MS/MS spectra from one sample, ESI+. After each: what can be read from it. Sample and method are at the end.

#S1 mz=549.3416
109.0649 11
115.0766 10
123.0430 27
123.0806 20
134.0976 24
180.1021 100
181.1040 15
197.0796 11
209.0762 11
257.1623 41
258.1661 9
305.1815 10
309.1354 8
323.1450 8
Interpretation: Low-mass fragments fit 134.0976 C9H12N+, 115.0766 C6H11O2+. No confident formula. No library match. RT 5.9 min.

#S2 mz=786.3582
123.0807 4
151.0747 13 C9H11O2+
163.1121 9 C11H15O+
179.1062 4 C11H15O2+
339.2683 9 C24H35O+
357.2788 100 C24H37O2+
358.2829 30
359.2845 5
362.1132 6 C20H16N3O4+
754.3323 18 C42H48N3O10+ loss of CH4O
755.3361 8
Interpretation: Ion C43H52N3O11+, likely [M+H]+ of C43H51N3O11; structure open. (p = 0.82). RT 6.5 min.
Possible structures for C43H51N3O11 [M+H]+ (probability): Rifaximin, COC1C=COC2(C)Oc3c(C)c(O)c4c(O)c(c5c(nc6cc(C)ccn65)c4c3C2=O)NC(=O)C(C)=CC=CC(C)C(O)C(C)C(O)C(C)C(OC(C)=O)C1C: 0.30; COC1C=COC2(C)Oc3c(C)c(O)c4c(c3C2=O)C(N)=C(Nc2ccccc2)C(=NC(=O)C(C)=CC=CC(C)C(O)C(C)C(O)C(C)C(OC(C)=O)C1C)C4=O: 0.16; CCc1ccn2c(c1)nc1c3c4c5cc(O)c3c(O)c(c12)NC(=O)C(C)=CC=CC(C)C(O)C(C)C(O)C(C)C(OC(C)=O)C(C)C(OC)C=COC(C)(O5)C4=O: 0.03; not listed: 0.51

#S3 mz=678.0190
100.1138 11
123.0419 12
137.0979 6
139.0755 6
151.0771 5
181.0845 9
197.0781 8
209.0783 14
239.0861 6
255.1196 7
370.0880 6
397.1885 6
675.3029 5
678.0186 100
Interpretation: No confident formula. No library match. RT 5.3 min.

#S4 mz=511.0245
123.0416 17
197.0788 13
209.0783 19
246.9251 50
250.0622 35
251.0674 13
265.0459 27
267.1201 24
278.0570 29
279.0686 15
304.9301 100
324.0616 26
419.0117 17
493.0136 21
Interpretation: Neutral losses: H2O to 493.0136. No confident formula. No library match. RT 5.3 min.

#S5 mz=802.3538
123.0425 8
137.0580 7
181.0828 11
195.0991 7
197.0792 6
209.0789 5
255.1217 5
361.0818 100 C20H13N2O5+
362.0880 55 C17H16NO8+
363.0957 12
379.0973 5
770.3248 18 C42H48N3O11+ loss of CH4O
771.3331 11
802.3583 6 C43H52N3O12+ precursor
Interpretation: Ion C43H52N3O12+, likely [M+H]+ of C43H51N3O12; structure open. (p = 0.71). RT 6.8 min.
Possible structures for C43H51N3O12 [M+H]+ (probability): COC1C=COC2(C)Oc3c(C)c(O)c4c(O)c(c5c(nc6cc(C)ccn65)c4c3C2=O)NC(=O)C(C)=CC=CC(C)C(O)C(C)C(O)C(C)(O)C(OC(C)=O)C1C: 0.11; COC1C=COC2(C)Oc3c(C)c(O)c4c(O)c(c5c(nc6cc(C)ccn65)c4c3C2=O)NC(=O)C(C)=CC=CC(C)C(O)C(C)(O)C(O)C(C)C(OC(C)=O)C1C: 0.09; COC1C=COC2(C)Oc3c(C)c(O)c4c(O)c(c(C=Nc5ccncc5)c(O)c4c3C2=O)NC(=O)C(C)=CC=CC(C)C(O)C(C)C(O)C(C)C(OC(C)=O)C1C: 0.07; COC1C=COC2(C)Oc3c(C)c(O)c4c(O)c(c5c(nc6cc(CO)ccn65)c4c3C2=O)NC(=O)C(C)=CC=CC(C)C(O)C(C)C(O)C(C)C(OC(C)=O)C1C: 0.06; COC1C=COC2(C)Oc3c(C)c(O)c4c(O)c(c(C=Nc5ccccn5)c(O)c4c3C2=O)NC(=O)C(C)=CC=CC(C)C(O)C(C)C(O)C(C)C(OC(C)=O)C1C: 0.04; not listed: 0.63

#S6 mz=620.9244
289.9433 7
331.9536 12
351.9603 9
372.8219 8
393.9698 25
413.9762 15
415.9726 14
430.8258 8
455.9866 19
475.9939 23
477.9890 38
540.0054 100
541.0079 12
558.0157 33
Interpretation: Likely inorganic or metal-containing ion. (p = 0.80). RT 6.3 min.

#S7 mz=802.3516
123.0815 14
149.0600 13 C9H9O2+
153.0914 17 C9H13O2+
179.1062 17 C11H15O2+
347.1024 21 C20H15N2O4+
362.1140 41 C20H16N3O4+
540.2094 15
734.3076 27 C42H44N3O9+ loss of CH8O3
752.3149 100 C42H46N3O10+ loss of CH6O2
753.3195 54
766.3318 23 C43H48N3O10+ loss of 2 H2O
770.3206 11
784.3430 37 C43H50N3O11+ loss of H2O
785.3452 30
Interpretation: Ion C43H52N3O12+, likely [M+H]+ of C43H51N3O12; structure open. Likely class: Macrolactams. A better scan would help confirm this. (p = 0.91). RT 5.8 min.
Possible structures for C43H51N3O12 [M+H]+ (probability): COC1C=COC2(C)Oc3c(C)c(O)c4c(O)c(c5c(nc6cc(C)ccn65)c4c3C2=O)NC(=O)C(CO)=CC=CC(C)C(O)C(C)C(O)C(C)C(OC(C)=O)C1C: 0.06; COC1C=COC2(C)Oc3c(C)c(O)c4c(O)c(c5c(nc6cc(C)ccn65)c4c3C2=O)NC(=O)C(C)=CC=CC(CO)C(O)C(C)C(O)C(C)C(OC(C)=O)C1C: 0.05; COC1C=COC2(C)Oc3c(C)c(O)c4c(O)c(c5c(nc6cc(C)ccn65)c4c3C2=O)NC(=O)C(C)=CC=CC(C)(O)C(O)C(C)C(O)C(C)C(OC(C)=O)C1C (in silico): 0.03; not listed: 0.86

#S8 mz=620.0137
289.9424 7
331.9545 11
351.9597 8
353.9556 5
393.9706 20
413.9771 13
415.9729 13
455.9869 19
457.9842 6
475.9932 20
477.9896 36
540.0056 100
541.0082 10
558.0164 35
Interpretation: Likely inorganic or metal-containing ion. (p = 0.80). RT 6.0 min.

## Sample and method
Source given for the study: Homo sapiens
Instrument: maXis
Study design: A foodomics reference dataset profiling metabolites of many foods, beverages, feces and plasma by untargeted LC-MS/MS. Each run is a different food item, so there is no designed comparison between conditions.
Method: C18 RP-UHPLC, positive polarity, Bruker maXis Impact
Extract: ethanol
Study: CIAO C18-LC-MS/MS Positive Polarity
